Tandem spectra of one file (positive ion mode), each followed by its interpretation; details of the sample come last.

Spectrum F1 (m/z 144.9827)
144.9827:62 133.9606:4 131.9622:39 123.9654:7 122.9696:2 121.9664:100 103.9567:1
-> Likely inorganic or metal-containing ion. A better scan would help confirm this. Estimated probability 0.76. It comes off at 13.1 min.

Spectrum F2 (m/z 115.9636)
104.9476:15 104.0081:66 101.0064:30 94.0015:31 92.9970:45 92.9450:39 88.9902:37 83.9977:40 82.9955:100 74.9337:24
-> Likely inorganic or metal-containing ion. A better scan would help confirm this. Estimated probability 0.59. It comes off at 10.8 min.

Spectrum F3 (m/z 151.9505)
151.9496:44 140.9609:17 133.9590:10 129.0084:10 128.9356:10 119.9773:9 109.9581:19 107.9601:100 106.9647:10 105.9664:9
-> Likely inorganic or metal-containing ion. A better scan would help confirm this. Estimated probability 0.78. It comes off at 14.7 min.

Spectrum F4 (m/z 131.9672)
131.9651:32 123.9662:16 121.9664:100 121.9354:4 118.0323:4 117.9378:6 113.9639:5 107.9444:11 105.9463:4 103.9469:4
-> Likely inorganic or metal-containing ion. Estimated probability 0.80. It comes off at 14.7 min.

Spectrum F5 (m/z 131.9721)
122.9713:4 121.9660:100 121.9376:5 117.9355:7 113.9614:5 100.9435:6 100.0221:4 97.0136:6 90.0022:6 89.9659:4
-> Likely inorganic or metal-containing ion. A better scan would help confirm this. Estimated probability 0.77. It comes off at 14.8 min.

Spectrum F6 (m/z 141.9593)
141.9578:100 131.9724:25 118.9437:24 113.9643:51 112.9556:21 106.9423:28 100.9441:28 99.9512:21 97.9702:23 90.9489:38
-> Likely inorganic or metal-containing ion. A better scan would help confirm this. Estimated probability 0.78. It comes off at 14.9 min.

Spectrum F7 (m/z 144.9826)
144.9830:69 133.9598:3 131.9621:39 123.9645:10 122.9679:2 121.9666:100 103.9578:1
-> Likely inorganic or metal-containing ion. A better scan would help confirm this. Estimated probability 0.75. It comes off at 14.3 min.

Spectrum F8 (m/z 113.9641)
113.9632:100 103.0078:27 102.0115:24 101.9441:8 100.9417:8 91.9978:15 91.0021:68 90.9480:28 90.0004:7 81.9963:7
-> Likely iron adduct ion: FeC2H4NO+. A better scan would help confirm this. Estimated probability 0.94. It comes off at 14.7 min.

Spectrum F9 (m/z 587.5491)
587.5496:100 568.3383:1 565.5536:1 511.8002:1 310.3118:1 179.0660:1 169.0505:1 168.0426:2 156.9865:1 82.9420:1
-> The ion is C36H72N2NaO2+. Another ion of the same compound would help confirm this. It comes off at 13.1 min.

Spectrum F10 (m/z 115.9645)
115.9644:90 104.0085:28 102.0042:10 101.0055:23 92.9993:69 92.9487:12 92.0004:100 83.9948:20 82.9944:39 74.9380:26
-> Likely inorganic or metal-containing ion. A better scan would help confirm this. Estimated probability 0.78. It comes off at 14.7 min.

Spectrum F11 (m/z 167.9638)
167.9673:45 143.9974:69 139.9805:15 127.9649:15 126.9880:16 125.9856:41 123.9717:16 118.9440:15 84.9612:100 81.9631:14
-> Likely inorganic or metal-containing ion. A better scan would help confirm this. Estimated probability 0.78. It comes off at 14.7 min.

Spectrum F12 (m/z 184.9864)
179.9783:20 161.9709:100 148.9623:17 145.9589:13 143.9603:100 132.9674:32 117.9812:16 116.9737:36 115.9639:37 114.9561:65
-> Likely inorganic or metal-containing ion. Estimated probability 0.80. It comes off at 14.7 min.

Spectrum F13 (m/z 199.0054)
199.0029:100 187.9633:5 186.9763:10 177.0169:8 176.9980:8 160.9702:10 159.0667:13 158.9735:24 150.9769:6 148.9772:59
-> Likely inorganic or metal-containing ion. A better scan would help confirm this. Estimated probability 0.69. It comes off at 14.6 min.

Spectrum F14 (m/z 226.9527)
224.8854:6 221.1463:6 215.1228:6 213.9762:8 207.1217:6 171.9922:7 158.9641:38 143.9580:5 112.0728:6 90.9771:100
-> Likely salt cluster ion: C3HO4F3Na3+. A better scan would help confirm this. Estimated probability 0.95. It comes off at 14.5 min.

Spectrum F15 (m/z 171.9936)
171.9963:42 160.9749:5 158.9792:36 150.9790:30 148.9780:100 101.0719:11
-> Likely inorganic or metal-containing ion. A better scan would help confirm this. Estimated probability 0.78. It comes off at 14.6 min.

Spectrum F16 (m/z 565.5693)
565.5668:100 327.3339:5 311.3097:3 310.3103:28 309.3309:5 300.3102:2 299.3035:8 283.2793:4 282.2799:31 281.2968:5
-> Likely N-[2-(hexadecanoylamino)ethyl]octadecanamide, CCCCCCCCCCCCCCCCCC(=O)NCCNC(=O)CCCCCCCCCCCCCCC or a close isomer (C36H72N2O2, [M+H]+). Estimated probability 0.72. It comes off at 13.2 min.
Ranked candidates for C36H72N2O2 [M+H]+: N-[2-(hexadecanoylamino)ethyl]octadecanamide, CCCCCCCCCCCCCCCCCC(=O)NCCNC(=O)CCCCCCCCCCCCCCC, p=0.72; none of these, p=0.28

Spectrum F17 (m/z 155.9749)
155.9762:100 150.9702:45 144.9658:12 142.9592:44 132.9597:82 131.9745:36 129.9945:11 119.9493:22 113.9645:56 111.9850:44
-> Likely inorganic or metal-containing ion. Estimated probability 0.80. It comes off at 14.9 min.

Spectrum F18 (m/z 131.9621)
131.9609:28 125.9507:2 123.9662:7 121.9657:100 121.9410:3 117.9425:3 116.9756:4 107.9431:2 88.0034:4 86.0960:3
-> Likely inorganic or metal-containing ion. Estimated probability 0.80. It comes off at 10.2 min.

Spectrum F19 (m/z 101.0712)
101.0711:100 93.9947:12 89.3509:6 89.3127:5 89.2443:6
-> Tentative composition C4H9N2O+. A better scan would help confirm this. It comes off at 14.6 min.

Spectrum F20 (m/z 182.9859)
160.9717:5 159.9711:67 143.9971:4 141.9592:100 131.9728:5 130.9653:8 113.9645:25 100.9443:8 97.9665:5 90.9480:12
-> Likely inorganic or metal-containing ion. Estimated probability 0.80. It comes off at 14.8 min.

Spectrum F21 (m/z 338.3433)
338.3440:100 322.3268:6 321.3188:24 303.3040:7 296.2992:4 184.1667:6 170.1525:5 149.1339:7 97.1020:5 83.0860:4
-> Assigned ions: 303.3040 C22H39+, 170.1525 C10H20NO+, 97.1020 C7H13+, 83.0860 C6H11+. Tentative composition C22H44NO+. It comes off at 11.4 min.

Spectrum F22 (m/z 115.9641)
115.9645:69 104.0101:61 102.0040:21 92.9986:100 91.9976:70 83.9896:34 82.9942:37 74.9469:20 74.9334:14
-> Likely inorganic or metal-containing ion. A better scan would help confirm this. Estimated probability 0.74. It comes off at 10.4 min.

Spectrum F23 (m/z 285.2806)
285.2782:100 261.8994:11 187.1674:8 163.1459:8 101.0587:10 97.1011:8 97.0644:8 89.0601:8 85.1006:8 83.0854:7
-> Assigned ions: 101.0587 C5H9O2+, 97.1011 C7H13+, 97.0644 C6H9O+, 85.1006 C6H13+. Tentative composition C18H37O2+. It comes off at 11.1 min.

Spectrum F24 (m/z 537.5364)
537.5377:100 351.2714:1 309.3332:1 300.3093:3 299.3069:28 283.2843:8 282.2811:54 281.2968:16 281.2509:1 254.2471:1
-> The ion is C34H69N2O2+. A better scan would help confirm this. It comes off at 14.3 min.

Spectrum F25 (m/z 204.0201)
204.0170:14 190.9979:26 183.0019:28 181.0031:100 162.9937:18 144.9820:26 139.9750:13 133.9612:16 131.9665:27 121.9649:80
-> Likely iron adduct ion: FeC5H12N2O3+. Estimated probability 0.84. It comes off at 14.6 min.

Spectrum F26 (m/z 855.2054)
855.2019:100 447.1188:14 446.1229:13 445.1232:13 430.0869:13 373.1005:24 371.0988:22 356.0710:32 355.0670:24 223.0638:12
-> Tentative composition C42H40NaO18+. A better scan would help confirm this. Estimated probability 0.73. It comes off at 13.4 min.

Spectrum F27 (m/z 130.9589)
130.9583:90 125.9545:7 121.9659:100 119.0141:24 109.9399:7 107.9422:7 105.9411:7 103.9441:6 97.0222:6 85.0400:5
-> Likely inorganic or metal-containing ion. A better scan would help confirm this. Estimated probability 0.78. It comes off at 14.7 min.

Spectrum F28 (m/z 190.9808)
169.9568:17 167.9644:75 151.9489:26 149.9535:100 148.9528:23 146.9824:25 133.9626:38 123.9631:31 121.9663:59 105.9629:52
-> Likely inorganic or metal-containing ion. Estimated probability 0.80. It comes off at 14.8 min.

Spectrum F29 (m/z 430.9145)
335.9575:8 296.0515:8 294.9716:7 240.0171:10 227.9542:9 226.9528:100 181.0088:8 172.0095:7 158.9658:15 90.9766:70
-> Likely inorganic or metal-containing ion. Estimated probability 0.80. It comes off at 14.6 min.

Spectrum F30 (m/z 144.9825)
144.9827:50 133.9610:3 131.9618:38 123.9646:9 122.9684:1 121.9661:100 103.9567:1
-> Likely inorganic or metal-containing ion. Estimated probability 0.80. It comes off at 12.7 min.

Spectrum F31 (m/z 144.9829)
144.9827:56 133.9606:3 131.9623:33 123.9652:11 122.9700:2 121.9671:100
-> Tentative composition C5H2N2NaS+. A better scan would help confirm this. Some main peaks are unassigned, so the spectrum may be mixed. It comes off at 11.2 min.

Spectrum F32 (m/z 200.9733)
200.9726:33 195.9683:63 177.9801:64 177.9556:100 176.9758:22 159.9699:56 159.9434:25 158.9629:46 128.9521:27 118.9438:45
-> Likely inorganic or metal-containing ion. Estimated probability 0.80. It comes off at 14.8 min.

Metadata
Organism or sample type: Citrus sinensis
Instrument: maXis 4G
Study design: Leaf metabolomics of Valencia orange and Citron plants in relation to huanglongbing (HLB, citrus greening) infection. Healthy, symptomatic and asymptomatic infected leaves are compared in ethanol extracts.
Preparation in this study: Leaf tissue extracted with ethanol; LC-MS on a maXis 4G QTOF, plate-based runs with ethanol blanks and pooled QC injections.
Strain: Valencia orange
Extract: ethanol
Material: leaf
Study: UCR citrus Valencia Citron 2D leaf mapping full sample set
